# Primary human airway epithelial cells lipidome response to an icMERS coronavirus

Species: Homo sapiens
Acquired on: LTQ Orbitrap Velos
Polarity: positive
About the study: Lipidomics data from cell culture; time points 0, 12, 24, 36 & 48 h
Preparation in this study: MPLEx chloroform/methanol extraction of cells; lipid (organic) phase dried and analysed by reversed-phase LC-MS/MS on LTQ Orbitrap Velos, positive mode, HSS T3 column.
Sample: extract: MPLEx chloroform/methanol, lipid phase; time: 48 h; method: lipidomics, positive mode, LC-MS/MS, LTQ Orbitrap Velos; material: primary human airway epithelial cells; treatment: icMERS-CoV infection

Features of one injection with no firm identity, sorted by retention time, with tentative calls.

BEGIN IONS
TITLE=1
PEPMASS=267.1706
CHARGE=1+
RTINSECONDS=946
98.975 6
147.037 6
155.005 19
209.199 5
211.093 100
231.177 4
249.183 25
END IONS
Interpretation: Composition C12H28O4P+; not identified further. This scan alone may not settle the call. Some main peaks are unassigned, so the spectrum may be mixed.

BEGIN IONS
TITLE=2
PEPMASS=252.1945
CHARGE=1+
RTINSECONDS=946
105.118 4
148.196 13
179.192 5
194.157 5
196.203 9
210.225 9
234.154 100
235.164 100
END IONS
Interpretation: Ion formula probably C15H26NO2+. Some main peaks are unassigned, so the spectrum may be mixed.

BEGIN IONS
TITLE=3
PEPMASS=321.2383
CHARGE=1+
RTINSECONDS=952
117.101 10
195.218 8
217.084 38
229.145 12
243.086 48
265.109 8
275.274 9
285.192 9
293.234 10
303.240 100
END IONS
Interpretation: Small ions: 117.101 C5H13N2O+.

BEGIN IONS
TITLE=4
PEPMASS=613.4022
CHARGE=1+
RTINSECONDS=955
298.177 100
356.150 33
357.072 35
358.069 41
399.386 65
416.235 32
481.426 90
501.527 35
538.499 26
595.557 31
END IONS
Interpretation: Ion formula probably C32H57N2O9+. This scan alone may not settle the call.

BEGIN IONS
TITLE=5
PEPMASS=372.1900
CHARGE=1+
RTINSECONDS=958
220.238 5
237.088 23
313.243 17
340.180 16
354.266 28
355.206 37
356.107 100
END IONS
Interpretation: Ion formula probably C20H26N3O4+. This scan alone may not settle the call. Some main peaks are unassigned, so the spectrum may be mixed.

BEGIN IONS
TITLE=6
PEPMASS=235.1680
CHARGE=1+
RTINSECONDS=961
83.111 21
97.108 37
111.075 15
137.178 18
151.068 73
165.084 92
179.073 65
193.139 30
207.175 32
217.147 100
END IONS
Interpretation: Composition C15H23O2+; not identified further. This scan alone may not settle the call. Some main peaks are unassigned, so the spectrum may be mixed.

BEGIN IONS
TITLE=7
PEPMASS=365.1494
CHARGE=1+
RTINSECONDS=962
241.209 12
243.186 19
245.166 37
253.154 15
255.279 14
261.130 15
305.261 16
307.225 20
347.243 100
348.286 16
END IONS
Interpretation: Ion formula probably C24H22NaO2+. Another ion of the same compound would help confirm this.

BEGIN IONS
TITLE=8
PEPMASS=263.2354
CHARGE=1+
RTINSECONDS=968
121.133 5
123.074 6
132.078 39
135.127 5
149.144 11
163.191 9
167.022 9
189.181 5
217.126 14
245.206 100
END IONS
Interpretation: Composition C18H31O+; not identified further. This scan alone may not settle the call. Some main peaks are unassigned, so the spectrum may be mixed.

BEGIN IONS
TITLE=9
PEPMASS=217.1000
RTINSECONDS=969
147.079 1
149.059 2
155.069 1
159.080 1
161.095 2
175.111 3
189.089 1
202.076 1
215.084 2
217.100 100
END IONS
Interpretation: Unassigned.

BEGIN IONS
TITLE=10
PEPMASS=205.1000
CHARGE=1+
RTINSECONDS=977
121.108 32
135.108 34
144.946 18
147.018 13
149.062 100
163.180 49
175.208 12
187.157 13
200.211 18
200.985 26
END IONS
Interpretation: Ion formula probably C16H13+. Another ion of the same compound would help confirm this. Some main peaks are unassigned, so the spectrum may be mixed.

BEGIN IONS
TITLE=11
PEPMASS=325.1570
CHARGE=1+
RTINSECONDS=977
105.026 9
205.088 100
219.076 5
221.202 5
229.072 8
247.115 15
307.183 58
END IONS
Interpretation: Composition C24H21O+; not identified further. This scan alone may not settle the call. Some main peaks are unassigned, so the spectrum may be mixed.

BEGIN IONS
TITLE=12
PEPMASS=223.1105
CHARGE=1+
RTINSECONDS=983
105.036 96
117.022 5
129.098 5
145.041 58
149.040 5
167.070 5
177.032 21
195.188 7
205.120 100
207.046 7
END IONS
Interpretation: Composition C16H15O+; not identified further. This scan alone may not settle the call. Some main peaks are unassigned, so the spectrum may be mixed.

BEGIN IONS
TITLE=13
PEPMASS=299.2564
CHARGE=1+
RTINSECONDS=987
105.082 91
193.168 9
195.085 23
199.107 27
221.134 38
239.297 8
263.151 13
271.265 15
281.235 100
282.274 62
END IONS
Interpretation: Ion formula probably C18H35O3+. Another ion of the same compound would help confirm this. Some main peaks are unassigned, so the spectrum may be mixed.

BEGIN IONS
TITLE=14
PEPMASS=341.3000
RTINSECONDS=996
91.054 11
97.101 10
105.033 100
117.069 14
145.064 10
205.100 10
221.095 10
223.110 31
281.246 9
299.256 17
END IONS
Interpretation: Small ions: 117.069 C9H9+, 97.101 C7H13+, 91.054 C7H7+.

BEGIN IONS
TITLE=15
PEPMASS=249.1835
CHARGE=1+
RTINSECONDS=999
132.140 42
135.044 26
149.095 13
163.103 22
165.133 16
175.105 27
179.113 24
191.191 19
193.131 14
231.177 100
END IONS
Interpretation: Ion formula probably C16H25O2+. Some main peaks are unassigned, so the spectrum may be mixed.
